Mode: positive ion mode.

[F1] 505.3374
m=95.0863 h=20 C7H11+
m=107.0855 h=17 C8H11+
m=111.0798 h=17 C7H11O+
m=123.1160 h=25 C9H15+
m=133.1008 h=17 C10H13+
m=151.1112 h=22 C10H15O+
m=165.0929 h=15
m=188.0728 h=16
m=207.0657 h=24 C11H11O4+
m=229.0856 h=24 C14H13O3+
m=242.1171 h=34
m=251.0731 h=15
m=257.2155 h=15
m=259.0970 h=62 C15H15O4+
m=281.0777 h=41
m=307.2622 h=100 C20H35O2+
m=308.2672 h=22
m=325.2754 h=30
Call: Best ion formula, uncertain: C26H49O9+. Elutes at 177 s.

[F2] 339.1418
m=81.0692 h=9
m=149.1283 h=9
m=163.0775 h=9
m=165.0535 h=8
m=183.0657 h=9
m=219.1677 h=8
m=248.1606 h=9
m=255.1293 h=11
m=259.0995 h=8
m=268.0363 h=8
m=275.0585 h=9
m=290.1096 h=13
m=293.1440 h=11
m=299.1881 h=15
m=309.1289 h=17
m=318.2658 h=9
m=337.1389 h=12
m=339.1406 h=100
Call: Fragments with one fitting formula: 149.1283 C6H17N2O2+, 81.0692 C6H9+. No confident formula. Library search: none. Elutes at 281 s.

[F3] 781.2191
m=85.0289 h=2
m=97.0279 h=2
m=103.0394 h=4 C4H7O3+
m=127.0381 h=10 C6H7O3+
m=145.0498 h=6 C6H9O4+
m=145.1005 h=3
m=187.0600 h=2
m=273.0415 h=3
m=301.0331 h=4 C15H9O7+
m=316.0581 h=42 C16H12O7+•
m=317.0584 h=11
m=331.0818 h=100 C17H15O7+
m=332.0851 h=20
m=333.0857 h=3
m=433.1292 h=2
m=779.3853 h=2
m=781.2191 h=15 C35H41O20+ precursor
Call: Best ion formula, uncertain: C35H41O20+. Elutes at 225 s.

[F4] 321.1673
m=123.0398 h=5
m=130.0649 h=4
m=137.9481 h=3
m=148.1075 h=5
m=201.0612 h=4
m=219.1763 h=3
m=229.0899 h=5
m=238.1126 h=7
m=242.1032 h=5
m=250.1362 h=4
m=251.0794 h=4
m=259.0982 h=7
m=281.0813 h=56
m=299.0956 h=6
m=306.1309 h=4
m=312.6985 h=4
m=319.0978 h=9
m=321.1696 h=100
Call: Fragments with one fitting formula: 148.1075 C5H14N3O2+, 130.0649 C9H8N+. No confident formula. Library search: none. Elutes at 265 s.

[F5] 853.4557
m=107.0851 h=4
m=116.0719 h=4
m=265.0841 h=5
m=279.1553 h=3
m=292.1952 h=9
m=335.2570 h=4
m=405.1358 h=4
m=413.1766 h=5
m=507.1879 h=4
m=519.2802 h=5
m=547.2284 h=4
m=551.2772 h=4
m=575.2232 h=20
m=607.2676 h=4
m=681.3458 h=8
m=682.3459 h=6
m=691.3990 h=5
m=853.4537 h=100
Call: Fragments with one fitting formula: 107.0851 C8H11+. No confident formula. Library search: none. Elutes at 460 s.

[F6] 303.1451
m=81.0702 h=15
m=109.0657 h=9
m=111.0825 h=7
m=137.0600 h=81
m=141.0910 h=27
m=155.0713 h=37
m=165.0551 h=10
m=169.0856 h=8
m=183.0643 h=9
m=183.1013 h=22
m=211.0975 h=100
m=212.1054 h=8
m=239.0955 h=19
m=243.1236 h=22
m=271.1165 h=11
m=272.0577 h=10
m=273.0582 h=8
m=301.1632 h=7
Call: Mass differences fit C2H4O2 to 243.1236, C6H10O5 to 141.0910. Fragments with one fitting formula: 141.0910 C8H13O2+, 137.0600 C8H9O2+, 81.0702 C6H9+. No confident formula. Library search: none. Elutes at 282 s.

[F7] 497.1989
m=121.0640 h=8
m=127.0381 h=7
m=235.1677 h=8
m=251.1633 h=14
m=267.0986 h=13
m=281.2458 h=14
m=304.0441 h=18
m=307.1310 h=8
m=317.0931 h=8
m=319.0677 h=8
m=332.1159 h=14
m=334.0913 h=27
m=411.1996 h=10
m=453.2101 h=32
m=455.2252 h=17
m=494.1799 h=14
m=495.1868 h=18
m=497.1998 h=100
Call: Best ion formula, uncertain: C22H34NaO11+. This scan alone may not settle the call. Elutes at 182 s.

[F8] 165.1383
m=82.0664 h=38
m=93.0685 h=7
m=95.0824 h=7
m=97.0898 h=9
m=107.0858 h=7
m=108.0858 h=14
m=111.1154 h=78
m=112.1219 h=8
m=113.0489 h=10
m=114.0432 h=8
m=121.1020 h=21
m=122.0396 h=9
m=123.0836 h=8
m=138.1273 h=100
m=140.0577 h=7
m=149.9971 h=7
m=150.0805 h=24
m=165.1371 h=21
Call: Best ion formula, uncertain: C10H17N2+. This spectrum alone may not be enough to confirm it. Elutes at 259 s.

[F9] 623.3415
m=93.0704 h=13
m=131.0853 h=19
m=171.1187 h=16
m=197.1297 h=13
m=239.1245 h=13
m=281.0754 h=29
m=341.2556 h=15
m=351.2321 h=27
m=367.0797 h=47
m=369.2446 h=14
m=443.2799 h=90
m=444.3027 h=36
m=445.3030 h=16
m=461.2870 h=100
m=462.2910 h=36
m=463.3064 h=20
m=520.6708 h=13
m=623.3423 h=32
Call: Mass differences fit C6H10O5 to 461.2870. Fragments with one fitting formula: 131.0853 C10H11+, 93.0704 C7H9+. No confident formula. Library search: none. Elutes at 305 s.

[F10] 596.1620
m=147.0445 h=12 C9H7O2+
m=147.1166 h=11 C11H15+
m=175.0404 h=25
m=177.0583 h=10
m=207.0654 h=66 C11H11O4+
m=303.0362 h=9
m=318.0619 h=54 C15H12NO7+
m=319.0662 h=10
m=333.0828 h=34 C13H17O10+
m=334.0879 h=12
m=337.1066 h=8 C20H17O5+
m=348.1088 h=100 C17H18NO7+
m=349.1122 h=20
m=369.1208 h=12 C20H19NO6+•
m=593.2292 h=10
m=593.2780 h=11
m=594.2843 h=10
m=596.1613 h=80 C26H30NO15+ precursor
Call: Best ion formula, uncertain: C26H30NO15+. Elutes at 195 s.

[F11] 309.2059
m=81.0690 h=8 C6H9+
m=93.0698 h=9 C7H9+
m=105.0338 h=61 C7H5O+
m=107.0876 h=8
m=109.1020 h=16 C8H13+
m=121.0651 h=52 C8H9O+
m=123.1171 h=8 C9H15+
m=133.1007 h=18 C10H13+
m=151.1114 h=22 C10H15O+
m=169.1224 h=15 C10H17O2+
m=189.1268 h=15 C13H17O+
m=242.1165 h=100
m=243.1204 h=13
m=248.0581 h=8
m=273.1819 h=12
m=275.0757 h=8
m=291.1959 h=13 C18H27O3+ (loss of H2O)
m=309.2071 h=11 C18H29O4+ precursor
Call: Best ion formula, uncertain: C18H29O4+. Elutes at 392 s.

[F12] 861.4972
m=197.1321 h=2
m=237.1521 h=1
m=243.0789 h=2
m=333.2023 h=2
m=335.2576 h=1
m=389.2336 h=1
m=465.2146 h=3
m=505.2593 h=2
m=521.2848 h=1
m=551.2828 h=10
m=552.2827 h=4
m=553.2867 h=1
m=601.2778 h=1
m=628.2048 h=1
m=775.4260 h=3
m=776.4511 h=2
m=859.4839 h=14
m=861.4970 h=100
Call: No confident formula. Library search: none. Elutes at 426 s.

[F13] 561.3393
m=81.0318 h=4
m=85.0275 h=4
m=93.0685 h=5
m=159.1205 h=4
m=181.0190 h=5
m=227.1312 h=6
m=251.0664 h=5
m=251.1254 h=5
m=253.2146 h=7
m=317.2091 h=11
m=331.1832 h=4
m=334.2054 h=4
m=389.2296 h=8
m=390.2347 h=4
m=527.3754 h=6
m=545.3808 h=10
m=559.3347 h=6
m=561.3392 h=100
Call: Best ion formula, uncertain: C30H50NaO8+. This scan alone may not settle the call. Elutes at 453 s.

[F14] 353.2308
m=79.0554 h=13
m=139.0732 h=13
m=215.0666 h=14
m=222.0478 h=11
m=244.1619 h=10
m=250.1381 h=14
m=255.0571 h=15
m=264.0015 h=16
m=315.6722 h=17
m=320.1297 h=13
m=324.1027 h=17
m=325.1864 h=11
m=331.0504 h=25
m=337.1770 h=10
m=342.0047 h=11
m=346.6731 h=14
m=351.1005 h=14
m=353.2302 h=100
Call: No confident formula. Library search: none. Elutes at 270 s.

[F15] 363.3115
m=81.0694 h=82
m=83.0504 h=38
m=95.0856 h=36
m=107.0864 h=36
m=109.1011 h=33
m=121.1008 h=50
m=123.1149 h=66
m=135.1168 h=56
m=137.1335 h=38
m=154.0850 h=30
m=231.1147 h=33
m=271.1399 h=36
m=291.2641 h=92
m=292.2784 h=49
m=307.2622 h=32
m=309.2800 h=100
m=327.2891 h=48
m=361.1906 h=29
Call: Best ion formula, uncertain: C20H43O5+. This scan alone may not settle the call. Elutes at 195 s.

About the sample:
Organism or sample type: Citrus sinensis
MS platform: maXis 4G
Preparation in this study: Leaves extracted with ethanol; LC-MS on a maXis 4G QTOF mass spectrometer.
Material: leaf
Method: maXis 4G LC-MS
Extract: ethanol
Study: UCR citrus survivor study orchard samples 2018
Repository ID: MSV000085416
